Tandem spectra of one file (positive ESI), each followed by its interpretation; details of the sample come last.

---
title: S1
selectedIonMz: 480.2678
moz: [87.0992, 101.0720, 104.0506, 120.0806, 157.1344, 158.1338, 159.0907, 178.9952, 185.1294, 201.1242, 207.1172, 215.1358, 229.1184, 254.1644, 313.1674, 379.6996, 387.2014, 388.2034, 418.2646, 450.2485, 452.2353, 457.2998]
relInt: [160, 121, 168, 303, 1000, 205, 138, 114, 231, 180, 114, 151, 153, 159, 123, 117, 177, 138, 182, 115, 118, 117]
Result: Precursor loses C2H4 to 452.2353. Low-mass fragments fit 120.0806 C8H10N+. Often a marker: 120.0806 (phenylalanine immonium); isomers are possible. Formula: undetermined. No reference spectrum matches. RT = 222 s

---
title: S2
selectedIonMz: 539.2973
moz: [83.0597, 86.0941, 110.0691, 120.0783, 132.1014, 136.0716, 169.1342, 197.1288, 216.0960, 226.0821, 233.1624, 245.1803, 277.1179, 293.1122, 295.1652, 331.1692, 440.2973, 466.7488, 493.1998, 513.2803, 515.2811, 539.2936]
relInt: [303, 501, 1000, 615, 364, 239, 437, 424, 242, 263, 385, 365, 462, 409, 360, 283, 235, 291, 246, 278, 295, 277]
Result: Tentative composition C26H41N4O8+. The selected precursor is its M+2 isotope peak. RT = 225 s

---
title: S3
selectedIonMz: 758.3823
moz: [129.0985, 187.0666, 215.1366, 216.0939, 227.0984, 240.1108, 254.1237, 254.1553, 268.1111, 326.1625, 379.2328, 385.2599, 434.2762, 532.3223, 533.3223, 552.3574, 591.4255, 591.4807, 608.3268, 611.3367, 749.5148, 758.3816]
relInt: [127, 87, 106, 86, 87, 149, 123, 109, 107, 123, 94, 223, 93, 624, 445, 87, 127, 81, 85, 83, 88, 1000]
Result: Precursor loses C12H20O10 to 434.2762. Formula: undetermined. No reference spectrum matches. RT = 230 s

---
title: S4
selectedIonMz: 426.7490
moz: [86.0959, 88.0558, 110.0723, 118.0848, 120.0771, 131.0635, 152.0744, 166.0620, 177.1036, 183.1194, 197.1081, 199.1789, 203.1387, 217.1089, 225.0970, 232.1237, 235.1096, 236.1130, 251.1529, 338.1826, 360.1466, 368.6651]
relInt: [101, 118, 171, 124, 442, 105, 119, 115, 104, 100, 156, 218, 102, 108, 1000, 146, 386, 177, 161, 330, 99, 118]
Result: Low-mass fragments fit 118.0848 C5H12NO2+, 86.0959 C5H12N+. Formula: undetermined. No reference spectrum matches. RT = 231 s

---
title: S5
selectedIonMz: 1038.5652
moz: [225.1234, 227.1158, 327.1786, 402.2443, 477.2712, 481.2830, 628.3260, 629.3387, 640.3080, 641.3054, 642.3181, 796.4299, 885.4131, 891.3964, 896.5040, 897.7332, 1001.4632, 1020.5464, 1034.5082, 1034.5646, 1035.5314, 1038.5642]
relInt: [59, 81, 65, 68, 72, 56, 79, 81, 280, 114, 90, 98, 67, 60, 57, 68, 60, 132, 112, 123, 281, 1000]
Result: Precursor loses H2O to 1020.5464. Formula: undetermined. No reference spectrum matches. RT = 242 s

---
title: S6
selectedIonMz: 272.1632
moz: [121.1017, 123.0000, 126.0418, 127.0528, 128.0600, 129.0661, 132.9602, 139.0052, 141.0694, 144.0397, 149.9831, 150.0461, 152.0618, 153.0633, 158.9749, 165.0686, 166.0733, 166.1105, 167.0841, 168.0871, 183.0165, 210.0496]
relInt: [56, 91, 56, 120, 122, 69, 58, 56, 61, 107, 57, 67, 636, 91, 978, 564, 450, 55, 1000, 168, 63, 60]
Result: Low-mass fragments fit 141.0694 C11H9+, 127.0528 C10H7+. Formula: undetermined. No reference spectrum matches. RT = 279 s

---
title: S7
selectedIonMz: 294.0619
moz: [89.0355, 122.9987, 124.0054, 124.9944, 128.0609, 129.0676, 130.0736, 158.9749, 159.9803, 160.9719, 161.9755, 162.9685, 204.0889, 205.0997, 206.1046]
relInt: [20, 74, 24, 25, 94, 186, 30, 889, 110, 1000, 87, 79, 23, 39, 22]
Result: Tentative composition C16H16Cl2N+. The selected precursor is its M+2 isotope peak. RT = 294 s

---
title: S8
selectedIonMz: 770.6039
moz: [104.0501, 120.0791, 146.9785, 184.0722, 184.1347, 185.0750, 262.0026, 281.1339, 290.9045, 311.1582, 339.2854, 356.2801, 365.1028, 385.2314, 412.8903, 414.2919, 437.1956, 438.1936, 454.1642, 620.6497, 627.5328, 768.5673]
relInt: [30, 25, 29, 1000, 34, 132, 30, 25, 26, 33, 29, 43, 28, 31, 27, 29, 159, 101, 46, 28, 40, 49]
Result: Likely formula C44H84NO7P ([M+H]+, ion C44H85NO7P+). RT = 360 s

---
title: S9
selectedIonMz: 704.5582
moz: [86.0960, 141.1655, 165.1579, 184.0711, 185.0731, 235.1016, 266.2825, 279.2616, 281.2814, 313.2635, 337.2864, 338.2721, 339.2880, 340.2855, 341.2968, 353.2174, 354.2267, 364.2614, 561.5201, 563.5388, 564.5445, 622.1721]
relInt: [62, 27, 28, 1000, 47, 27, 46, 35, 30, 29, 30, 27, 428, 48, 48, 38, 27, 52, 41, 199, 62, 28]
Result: Tentative composition C39H79NO7P+. RT = 421 s.
Peaks: 86.0960: C5H12N+; 266.2825: C18H36N+; 339.2880: C21H39O3+; 364.2614: C25H34NO+; 561.5201: C37H69O3+; 563.5388: C37H71O3+

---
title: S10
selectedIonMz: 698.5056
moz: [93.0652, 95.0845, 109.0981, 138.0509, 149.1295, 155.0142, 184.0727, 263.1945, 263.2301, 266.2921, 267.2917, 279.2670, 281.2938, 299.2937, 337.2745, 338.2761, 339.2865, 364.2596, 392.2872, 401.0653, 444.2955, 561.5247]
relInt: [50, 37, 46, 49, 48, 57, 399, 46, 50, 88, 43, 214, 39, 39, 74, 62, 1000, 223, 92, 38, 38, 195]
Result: A weak lead: PE O-34:4, C39H72NO7P, [M+H]+. RT = 533 s.
Peaks: 279.2670: C19H35O+; 338.2761: C17H41NO3P+; 339.2865: C21H39O3+; 392.2872: C20H43NO4P+

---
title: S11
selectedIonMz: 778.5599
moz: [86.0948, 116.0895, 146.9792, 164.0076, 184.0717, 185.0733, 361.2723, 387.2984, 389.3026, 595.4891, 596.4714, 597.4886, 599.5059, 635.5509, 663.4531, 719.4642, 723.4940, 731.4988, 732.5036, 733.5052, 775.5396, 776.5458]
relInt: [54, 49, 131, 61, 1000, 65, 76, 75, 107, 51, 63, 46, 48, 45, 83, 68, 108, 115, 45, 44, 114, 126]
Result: A weak lead: PC 33:1;O2, C41H80NO10P, [M+H]+. RT = 778 s.
Peaks: 86.0948: C5H12N+; 146.9792: C3HNO6+•; 361.2723: C23H37O3+; 389.3026: C25H41O3+; 595.4891: C36H67O6+; 663.4531: C35H68O9P+; 731.4988: C39H74NO9P+•

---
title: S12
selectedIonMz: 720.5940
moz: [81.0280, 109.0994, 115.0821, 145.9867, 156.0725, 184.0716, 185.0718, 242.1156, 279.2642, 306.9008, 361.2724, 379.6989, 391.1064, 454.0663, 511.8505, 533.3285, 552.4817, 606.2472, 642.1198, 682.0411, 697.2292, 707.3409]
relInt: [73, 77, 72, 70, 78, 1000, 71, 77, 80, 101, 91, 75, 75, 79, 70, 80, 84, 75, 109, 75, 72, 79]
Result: Likely formula C40H82NO7P ([M+H]+, ion C40H83NO7P+). This scan alone may not settle the call. RT = 810 s.
Peaks: 109.0994: C8H13+; 279.2642: C19H35O+

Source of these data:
Sample origin: Homo sapiens
MS platform: maXis
This injection: extract: ethyl acetate and methanol; clinical group: cystic fibrosis; material: sputum; method: Bruker maXis Impact II, C18 reversed-phase LC-MS/MS
Title: Longitudinal CF Sputum Samples
